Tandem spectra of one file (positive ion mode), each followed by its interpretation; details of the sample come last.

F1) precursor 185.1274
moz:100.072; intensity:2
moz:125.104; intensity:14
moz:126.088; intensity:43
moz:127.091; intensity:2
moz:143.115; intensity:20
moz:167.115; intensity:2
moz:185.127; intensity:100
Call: Composition C9H17N2O2+; not identified further. A better scan would help confirm this. Retention 1.3 min.

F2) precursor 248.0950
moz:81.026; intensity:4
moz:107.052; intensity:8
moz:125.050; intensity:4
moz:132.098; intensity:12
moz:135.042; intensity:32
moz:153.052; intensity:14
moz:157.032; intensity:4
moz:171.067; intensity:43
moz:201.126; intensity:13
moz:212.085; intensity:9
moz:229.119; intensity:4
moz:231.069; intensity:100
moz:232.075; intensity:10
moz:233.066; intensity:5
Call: Best ion formula, uncertain: C10H18NO4S+. A better scan would help confirm this. Retention 1.3 min.
Peak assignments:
  107.052: C4H11OS+
  135.042: C8H7O2+
  153.052: C8H9O3+ loss of C2H9NOS
  231.069: C10H15O4S+ loss of NH3

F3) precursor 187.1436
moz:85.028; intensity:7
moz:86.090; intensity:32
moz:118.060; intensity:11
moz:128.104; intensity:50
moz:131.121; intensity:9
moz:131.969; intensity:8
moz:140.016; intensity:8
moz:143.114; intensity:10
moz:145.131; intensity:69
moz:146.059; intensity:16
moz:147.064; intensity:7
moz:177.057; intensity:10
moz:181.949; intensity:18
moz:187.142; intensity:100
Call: Ion C9H19N2O2+, likely [M+H]+ of C9H18N2O2; structure open. Retention 1.3 min.

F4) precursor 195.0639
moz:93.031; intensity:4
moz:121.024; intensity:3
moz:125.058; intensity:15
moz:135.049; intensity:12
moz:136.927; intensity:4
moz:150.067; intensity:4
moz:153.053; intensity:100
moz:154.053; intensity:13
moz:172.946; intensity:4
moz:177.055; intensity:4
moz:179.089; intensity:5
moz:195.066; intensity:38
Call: Tentatively Vanillin acetate, COc1cc(C=O)ccc1OC(C)=O or a related isomer (C10H10O4, [M+H]+). Retention 1.3 min.
Candidates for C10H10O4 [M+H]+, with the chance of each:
  Vanillin acetate, COc1cc(C=O)ccc1OC(C)=O 0.19
  something else 0.81
Peak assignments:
  125.058: C7H9O2+ loss of C3H2O2
  153.053: C8H9O3+ loss of C2H2O
  177.055: C10H9O3+ loss of H2O
  195.066: C10H11O4+ precursor

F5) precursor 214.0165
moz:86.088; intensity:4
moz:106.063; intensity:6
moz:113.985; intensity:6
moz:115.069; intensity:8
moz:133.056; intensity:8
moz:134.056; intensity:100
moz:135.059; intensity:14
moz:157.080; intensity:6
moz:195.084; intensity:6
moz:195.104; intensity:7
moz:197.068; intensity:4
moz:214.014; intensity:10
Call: Composition C8H8NO4S+; not identified further. A better scan would help confirm this. Much of the strong signal is not assigned to this ion. Retention 1.4 min.

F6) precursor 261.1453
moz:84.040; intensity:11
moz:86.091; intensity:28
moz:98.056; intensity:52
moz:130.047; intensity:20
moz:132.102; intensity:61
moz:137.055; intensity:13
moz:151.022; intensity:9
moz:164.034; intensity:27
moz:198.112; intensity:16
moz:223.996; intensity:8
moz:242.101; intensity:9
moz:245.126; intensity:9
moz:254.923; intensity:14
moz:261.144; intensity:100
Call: Tentatively gamma-Glutamylleucine, CC(C)CC(NC(=O)CCC(N)C(=O)O)C(=O)O or a related isomer (C11H20N2O5, [M+H]+). Retention 1.5 min.

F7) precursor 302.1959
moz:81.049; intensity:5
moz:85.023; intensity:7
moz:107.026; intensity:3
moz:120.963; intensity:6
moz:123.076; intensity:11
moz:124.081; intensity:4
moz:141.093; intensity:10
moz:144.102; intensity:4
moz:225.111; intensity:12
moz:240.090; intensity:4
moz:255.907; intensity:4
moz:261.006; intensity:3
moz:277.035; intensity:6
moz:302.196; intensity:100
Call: Best ion formula, uncertain: C15H28NO5+. Retention 1.6 min.

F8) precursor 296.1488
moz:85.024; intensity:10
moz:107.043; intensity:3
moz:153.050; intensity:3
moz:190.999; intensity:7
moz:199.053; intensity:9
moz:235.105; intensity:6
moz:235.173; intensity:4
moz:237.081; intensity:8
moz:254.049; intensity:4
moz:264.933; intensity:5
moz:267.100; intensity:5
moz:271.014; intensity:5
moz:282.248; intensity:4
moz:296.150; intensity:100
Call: Best ion formula, uncertain: C15H22NO5+. A better scan would help confirm this. Retention 1.8 min.

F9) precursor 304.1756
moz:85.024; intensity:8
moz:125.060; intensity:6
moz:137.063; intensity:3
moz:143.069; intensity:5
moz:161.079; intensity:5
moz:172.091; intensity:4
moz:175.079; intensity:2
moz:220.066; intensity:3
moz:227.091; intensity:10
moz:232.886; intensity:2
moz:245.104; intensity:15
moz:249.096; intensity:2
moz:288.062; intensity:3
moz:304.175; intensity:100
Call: Best ion formula, uncertain: C14H26NO6+. A better scan would help confirm this. Retention 1.9 min.

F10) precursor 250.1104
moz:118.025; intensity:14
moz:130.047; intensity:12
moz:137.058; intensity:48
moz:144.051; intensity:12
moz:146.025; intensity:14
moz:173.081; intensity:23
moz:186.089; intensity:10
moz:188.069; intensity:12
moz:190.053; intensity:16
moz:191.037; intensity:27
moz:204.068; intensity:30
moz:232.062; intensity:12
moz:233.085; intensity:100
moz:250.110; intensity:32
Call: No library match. Ranked ion formulas (unconfirmed): C10H20NO4S+ (score 0.65, explains 66%). If right, neutral C10H19NO4S, [M+H]+. Under C10H20NO4S+: fragments: 233.085 C10H17O4S+, 204.068 C8H14NO3S+, 191.037 C7H11O4S+, 190.053 C7H12NO3S+, 173.081 C8H13O4+, 146.025 C5H8NO2S+, 137.058 C8H9O2+. Neutral losses: NH3 to 233.085, C2H6O to 204.068, C3H9N to 191.037. Retention 1.9 min.

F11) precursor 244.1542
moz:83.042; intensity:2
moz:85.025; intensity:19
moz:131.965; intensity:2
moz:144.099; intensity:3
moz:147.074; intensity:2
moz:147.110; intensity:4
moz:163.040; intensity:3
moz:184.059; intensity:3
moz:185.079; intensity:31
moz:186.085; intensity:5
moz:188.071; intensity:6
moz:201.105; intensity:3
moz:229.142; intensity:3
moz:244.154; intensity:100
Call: Composition C12H22NO4+; not identified further. Retention 2.0 min.

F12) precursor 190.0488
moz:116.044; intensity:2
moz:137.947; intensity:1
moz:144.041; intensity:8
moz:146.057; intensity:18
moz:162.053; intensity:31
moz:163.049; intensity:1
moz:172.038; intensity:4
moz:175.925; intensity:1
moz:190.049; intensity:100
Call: Ion C10H8NO3+, likely [M+H]+ of C10H7NO3; structure open. Class: Quinolines and derivatives. A better scan would help confirm this. Retention 2.0 min.
Peak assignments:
  162.053: C9H8NO2+ loss of CO
  172.038: C10H6NO2+ loss of H2O
  190.049: C10H8NO3+ precursor

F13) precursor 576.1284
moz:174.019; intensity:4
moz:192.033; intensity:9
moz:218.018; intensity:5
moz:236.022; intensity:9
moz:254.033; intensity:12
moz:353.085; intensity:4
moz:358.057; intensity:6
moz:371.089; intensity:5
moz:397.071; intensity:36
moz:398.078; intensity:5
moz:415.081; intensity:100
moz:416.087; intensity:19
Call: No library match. Ranked ion formulas (unconfirmed): C33H22NO9+ (score 0.26, explains 92%). Retention 2.0 min.

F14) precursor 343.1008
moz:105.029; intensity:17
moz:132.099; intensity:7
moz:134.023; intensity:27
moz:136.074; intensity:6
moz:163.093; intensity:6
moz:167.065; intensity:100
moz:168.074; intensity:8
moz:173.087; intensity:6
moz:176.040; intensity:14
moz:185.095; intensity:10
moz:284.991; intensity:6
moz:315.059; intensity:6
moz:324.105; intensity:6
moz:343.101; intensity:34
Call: Best ion formula, uncertain: C15H19O9+. A better scan would help confirm this. Much of the strong signal is not assigned to this ion. Retention 2.0 min.

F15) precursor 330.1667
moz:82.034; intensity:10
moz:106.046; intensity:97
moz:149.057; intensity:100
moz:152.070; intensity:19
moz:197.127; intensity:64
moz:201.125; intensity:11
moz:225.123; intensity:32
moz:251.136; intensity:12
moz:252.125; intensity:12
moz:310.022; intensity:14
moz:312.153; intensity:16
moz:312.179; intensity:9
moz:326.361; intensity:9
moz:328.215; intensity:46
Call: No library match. No formula scored well. Neutral losses: H2O to 312.153, C5H7NO3 to 201.125. Retention 2.1 min.

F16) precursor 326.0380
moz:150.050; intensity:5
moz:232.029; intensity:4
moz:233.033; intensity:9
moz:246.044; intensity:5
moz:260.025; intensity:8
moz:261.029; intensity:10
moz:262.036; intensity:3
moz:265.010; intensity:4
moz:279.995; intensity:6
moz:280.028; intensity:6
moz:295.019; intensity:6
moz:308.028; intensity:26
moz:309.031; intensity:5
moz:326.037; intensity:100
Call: [M+H]+ of C11H11N5O3S2, probably Urothion, CSc1c(C(O)CO)sc2nc3nc(N)[nH]c(=O)c3nc12. Retention 2.1 min.
Candidates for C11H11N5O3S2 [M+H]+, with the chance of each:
  Urothion, CSc1c(C(O)CO)sc2nc3nc(N)[nH]c(=O)c3nc12 0.73
  something else 0.27
Peak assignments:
  262.036: C10H8N5O2S+ loss of CH4OS
  279.995: C9H6N5O2S2+ loss of C2H6O
  280.028: C10H10N5OS2+ loss of CH2O2
  308.028: C11H10N5O2S2+ loss of H2O
  326.037: C11H12N5O3S2+ precursor

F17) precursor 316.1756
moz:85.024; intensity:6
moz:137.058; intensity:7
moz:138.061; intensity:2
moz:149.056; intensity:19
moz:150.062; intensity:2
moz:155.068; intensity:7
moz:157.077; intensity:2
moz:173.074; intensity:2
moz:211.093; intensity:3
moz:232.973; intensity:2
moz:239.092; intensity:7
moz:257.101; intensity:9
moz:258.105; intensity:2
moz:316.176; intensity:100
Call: Best ion formula, uncertain: C15H26NO6+. A better scan would help confirm this. Retention 2.1 min.

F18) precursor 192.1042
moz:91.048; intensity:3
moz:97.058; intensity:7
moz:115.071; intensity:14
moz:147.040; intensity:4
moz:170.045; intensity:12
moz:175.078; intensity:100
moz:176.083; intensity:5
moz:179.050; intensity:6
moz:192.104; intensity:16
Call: Best ion formula, uncertain: C8H18NO2S+. Retention 2.2 min.
Peak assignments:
  175.078: C8H15O2S+ loss of NH3
  192.104: C8H18NO2S+ precursor

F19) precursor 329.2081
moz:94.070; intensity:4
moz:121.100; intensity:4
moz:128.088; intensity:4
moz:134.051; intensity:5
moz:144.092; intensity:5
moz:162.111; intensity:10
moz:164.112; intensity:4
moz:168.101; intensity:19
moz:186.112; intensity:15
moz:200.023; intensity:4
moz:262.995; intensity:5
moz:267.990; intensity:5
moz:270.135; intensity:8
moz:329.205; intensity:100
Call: Best ion formula, uncertain: C16H29N2O5+. A better scan would help confirm this. Retention 2.3 min.
Candidates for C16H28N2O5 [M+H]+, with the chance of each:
  C[N+](C)(C)CC(CC(=O)[O-])OC(=O)CCC(=O)N1CCCCC1 (in silico) 0.10
  something else 0.90
Peak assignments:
  121.100: C9H13+
  162.111: C7H16NO3+
  168.101: C9H14NO2+
  186.112: C9H16NO3+
  270.135: C13H20NO5+ loss of C3H9N
  329.205: C16H29N2O5+ precursor

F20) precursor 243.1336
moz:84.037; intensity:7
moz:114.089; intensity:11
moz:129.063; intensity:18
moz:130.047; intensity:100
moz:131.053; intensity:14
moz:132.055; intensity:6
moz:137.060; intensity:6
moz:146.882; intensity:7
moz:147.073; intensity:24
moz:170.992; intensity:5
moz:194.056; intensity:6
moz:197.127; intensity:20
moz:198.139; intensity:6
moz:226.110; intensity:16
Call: Ion C11H19N2O4+, likely [M+H]+ of C11H18N2O4; structure open. Much of the strong signal is not assigned to this ion. Retention 2.3 min.

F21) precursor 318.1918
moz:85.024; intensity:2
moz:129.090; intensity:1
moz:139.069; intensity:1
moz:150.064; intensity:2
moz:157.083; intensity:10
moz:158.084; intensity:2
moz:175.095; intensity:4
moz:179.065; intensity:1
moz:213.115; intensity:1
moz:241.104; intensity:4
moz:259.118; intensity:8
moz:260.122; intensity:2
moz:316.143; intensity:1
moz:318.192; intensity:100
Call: Best ion formula, uncertain: C15H28NO6+. Retention 2.3 min.

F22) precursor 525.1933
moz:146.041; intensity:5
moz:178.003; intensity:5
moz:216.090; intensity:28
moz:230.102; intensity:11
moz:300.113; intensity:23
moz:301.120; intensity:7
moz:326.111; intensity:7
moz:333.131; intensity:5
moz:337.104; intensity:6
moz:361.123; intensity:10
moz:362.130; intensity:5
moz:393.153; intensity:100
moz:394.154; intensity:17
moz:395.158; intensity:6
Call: Ion C21H29N6O10+, likely [M+H]+ of C21H28N6O10; structure open. A better scan would help confirm this. Retention 2.3 min.
Candidates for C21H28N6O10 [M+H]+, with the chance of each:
  COC(=O)NC(C(=O)OC)C(O)Cc1c(C)nc2n(C)c3c(ncn3C3OC(CO)C(O)C3O)c(=O)n12 0.25
  something else 0.75

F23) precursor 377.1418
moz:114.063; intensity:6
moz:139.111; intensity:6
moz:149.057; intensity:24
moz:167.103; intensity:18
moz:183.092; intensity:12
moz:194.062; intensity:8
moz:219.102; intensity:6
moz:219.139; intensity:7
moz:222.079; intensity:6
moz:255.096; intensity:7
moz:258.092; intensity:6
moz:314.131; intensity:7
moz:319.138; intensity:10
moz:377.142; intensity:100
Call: Tentatively Riboflavin, Cc1cc2nc3c(=O)[nH]c(=O)nc-3n(CC(O)C(O)C(O)CO)c2cc1C (C17H20N4O6, [M+H]+). A better scan would help confirm this. Retention 2.3 min.
Candidates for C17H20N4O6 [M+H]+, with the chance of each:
  Riboflavin, Cc1cc2nc3c(=O)[nH]c(=O)nc-3n(CC(O)C(O)C(O)CO)c2cc1C 0.63
  Cc1ccc2c(nc3c(=O)[nH]c(=O)nc-3n2CC(O)C(O)C(O)CO)c1C 0.08
  Cc1cc2nc3[nH]c(=O)n(CC(O)C(O)C(O)CO)c(=O)c3nc2cc1C 0.03
  something else 0.26
Peak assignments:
  139.111: C9H15O+
  167.103: C5H15N2O4+
  183.092: C12H11N2+
  219.102: C13H15O3+
  219.139: C14H19O2+
  255.096: C11H15N2O5+
  319.138: C15H19N4O4+ loss of C2H2O2
  377.142: C17H21N4O6+ precursor

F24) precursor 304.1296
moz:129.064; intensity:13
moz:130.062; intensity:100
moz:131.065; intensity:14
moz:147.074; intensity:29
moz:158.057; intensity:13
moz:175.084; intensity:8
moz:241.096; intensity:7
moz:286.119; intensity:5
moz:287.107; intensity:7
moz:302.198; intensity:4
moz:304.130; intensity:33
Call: Tentatively indol-3-ylacetylglutamine, NC(=O)CCC(NC(=O)Cc1c[nH]c2ccccc12)C(=O)O (C15H17N3O4, [M+H]+). Retention 2.4 min.
Candidates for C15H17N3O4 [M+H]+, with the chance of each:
  indol-3-ylacetylglutamine, NC(=O)CCC(NC(=O)Cc1c[nH]c2ccccc12)C(=O)O 0.66
  NC(=O)CCC(NC(=O)Cc1cc2ccccc2[nH]1)C(=O)O 0.05
  something else 0.29
Peak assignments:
  129.064: C5H9N2O2+
  175.084: C10H11N2O+
  241.096: C14H13N2O2+ loss of CH5NO2
  286.119: C15H16N3O3+ loss of H2O
  304.130: C15H18N3O4+ precursor

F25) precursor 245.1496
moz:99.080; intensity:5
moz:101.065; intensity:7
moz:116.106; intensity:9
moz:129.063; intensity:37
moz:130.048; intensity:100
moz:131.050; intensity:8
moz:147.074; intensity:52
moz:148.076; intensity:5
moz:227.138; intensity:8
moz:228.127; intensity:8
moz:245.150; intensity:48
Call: Composition C11H21N2O4+; not identified further. Much of the strong signal is not assigned to this ion. Retention 2.4 min.

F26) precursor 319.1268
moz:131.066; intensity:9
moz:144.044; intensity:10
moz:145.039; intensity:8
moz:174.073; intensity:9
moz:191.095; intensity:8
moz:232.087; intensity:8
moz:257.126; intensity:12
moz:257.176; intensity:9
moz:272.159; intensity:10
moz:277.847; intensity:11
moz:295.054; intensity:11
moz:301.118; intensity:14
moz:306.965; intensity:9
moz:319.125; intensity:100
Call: Best ion formula, uncertain: C14H20N2NaO5+. A better scan would help confirm this. Retention 2.4 min.

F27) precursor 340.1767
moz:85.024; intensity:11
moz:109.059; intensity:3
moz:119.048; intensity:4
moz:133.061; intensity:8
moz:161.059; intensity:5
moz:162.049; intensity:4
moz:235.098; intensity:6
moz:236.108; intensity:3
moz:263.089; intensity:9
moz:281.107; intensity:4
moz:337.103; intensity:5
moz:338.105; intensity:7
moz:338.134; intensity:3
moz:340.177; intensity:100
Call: Best ion formula, uncertain: C17H26NO6+. A better scan would help confirm this. Retention 2.4 min.

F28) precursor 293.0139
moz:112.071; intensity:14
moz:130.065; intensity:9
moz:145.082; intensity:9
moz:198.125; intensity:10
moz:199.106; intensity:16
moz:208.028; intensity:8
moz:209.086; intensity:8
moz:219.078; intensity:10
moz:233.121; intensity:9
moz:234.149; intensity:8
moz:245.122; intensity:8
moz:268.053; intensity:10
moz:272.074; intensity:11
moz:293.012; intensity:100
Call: Composition C9H10N4NaO2S2+; not identified further. This ion alone may not settle the call. Retention 2.4 min.

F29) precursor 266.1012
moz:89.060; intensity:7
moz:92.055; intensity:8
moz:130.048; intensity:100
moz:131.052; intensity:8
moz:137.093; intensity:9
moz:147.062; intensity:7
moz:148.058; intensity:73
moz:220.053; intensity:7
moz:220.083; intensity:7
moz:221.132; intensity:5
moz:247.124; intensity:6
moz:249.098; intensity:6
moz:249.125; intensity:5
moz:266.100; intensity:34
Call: Ion C13H16NO5+, likely [M+H]+ of C13H15NO5; structure open. Class: Carboxylic acids and derivatives. Retention 2.4 min.
Candidates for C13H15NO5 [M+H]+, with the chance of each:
  N-Phenylacetylglutamic acid, O=C(O)CCC(NC(=O)Cc1ccccc1)C(=O)O 0.23
  something else 0.77
Peak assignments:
  89.060: C4H9O2+
  130.048: C5H8NO3+
  148.058: C5H10NO4+
  266.100: C13H16NO5+ precursor

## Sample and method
Sample origin: Homo sapiens
Mass spectrometer: maXis
Run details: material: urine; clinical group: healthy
Dataset: DrugMetabolism
Tags: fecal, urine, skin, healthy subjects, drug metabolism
